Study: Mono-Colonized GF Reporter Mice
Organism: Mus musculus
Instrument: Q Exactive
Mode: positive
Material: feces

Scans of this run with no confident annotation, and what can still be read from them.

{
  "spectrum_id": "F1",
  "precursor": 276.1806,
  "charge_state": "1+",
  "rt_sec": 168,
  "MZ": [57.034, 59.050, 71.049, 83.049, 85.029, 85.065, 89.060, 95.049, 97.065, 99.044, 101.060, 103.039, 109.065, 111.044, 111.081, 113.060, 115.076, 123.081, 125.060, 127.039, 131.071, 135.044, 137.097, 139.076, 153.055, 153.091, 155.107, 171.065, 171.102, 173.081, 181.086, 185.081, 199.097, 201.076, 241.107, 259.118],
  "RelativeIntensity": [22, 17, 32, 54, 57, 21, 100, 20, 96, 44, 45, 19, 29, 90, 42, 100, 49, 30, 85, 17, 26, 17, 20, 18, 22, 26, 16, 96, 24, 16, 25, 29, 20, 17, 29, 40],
  "ion": ["C3H5O+", "C3H7O+", "C4H7O+", "C5H7O+", "C4H5O2+", "C5H9O+", "C4H9O2+", "C6H7O+", "C6H9O+", "C5H7O2+", "C5H9O2+", "C4H7O3+", "C7H9O+", "C6H7O2+", "C7H11O+", "C6H9O2+", "C6H11O2+", "", "C7H9O2+", "C6H7O3+", "C6H11O3+", "C8H7O2+", "", "C8H11O2+", "", "", "C9H15O2+", "", "C9H15O3+", "C8H13O4+", "C10H13O3+ (C3H13NO2 lost)", "", "C10H15O4+ (C3H11NO lost)", "", "", ""]
}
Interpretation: Likely formula C13H22O5 ([M+NH4]+, ion C13H26NO5+). Estimated probability 0.82.

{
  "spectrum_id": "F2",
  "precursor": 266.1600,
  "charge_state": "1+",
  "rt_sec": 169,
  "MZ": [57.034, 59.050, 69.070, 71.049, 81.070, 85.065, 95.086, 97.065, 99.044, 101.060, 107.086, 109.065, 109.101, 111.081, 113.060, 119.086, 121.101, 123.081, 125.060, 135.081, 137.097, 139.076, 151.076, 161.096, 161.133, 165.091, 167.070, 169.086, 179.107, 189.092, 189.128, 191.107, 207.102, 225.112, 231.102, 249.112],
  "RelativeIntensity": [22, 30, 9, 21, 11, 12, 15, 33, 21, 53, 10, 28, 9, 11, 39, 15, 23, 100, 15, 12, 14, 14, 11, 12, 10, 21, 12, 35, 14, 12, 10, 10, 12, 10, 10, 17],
  "ion": ["C3H5O+", "C3H7O+", "C5H9+", "C4H7O+", "C6H9+", "C5H9O+", "C7H11+", "C6H9O+", "C5H7O2+", "C5H9O2+", "C8H11+", "C7H9O+", "C8H13+", "C7H11O+", "C6H9O2+", "C9H11+", "", "", "C7H9O2+", "C9H11O+", "", "C8H11O2+", "C9H11O2+", "", "", "C10H13O2+", "C9H11O3+ (C2H13NO3 lost)", "C9H13O3+ (C2H11NO3 lost)", "", "", "", "", "", "", "", ""]
}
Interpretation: Ion formula probably C11H24NO6+. Estimated probability 0.65.

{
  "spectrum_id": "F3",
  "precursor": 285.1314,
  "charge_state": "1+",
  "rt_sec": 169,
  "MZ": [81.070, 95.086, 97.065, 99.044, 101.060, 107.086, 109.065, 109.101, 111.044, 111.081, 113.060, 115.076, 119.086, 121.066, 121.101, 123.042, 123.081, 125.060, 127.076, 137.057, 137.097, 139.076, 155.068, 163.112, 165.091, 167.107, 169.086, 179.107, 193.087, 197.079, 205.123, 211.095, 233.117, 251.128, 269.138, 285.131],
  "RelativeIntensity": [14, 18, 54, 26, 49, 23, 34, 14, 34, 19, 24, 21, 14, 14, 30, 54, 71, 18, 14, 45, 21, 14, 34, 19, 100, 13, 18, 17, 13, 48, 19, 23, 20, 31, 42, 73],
  "ion": ["C6H9+", "C7H11+", "C6H9O+", "C5H7O2+", "C5H9O2+", "C8H11+", "C7H9O+", "C8H13+", "C6H7O2+", "C7H11O+", "C6H9O2+", "C6H11O2+", "C9H11+", "C8H9O+", "", "C5H8NaO2+", "", "C7H9O2+", "C7H11O2+", "C6H10NaO2+", "", "C8H11O2+", "C6H12NaO3+", "C11H15O+", "C10H13O2+", "C10H15O2+", "C9H13O3+", "C11H15O2+", "C11H13O3+ (CH9NaO3 lost)", "C8H14NaO4+ (C4H8O2 lost)", "", "C9H16NaO4+ (C3H6O2 lost)", "", "", "", "precursor"]
}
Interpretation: Ion formula probably C12H22NaO6+. A better scan would help confirm this. Estimated probability 0.69.
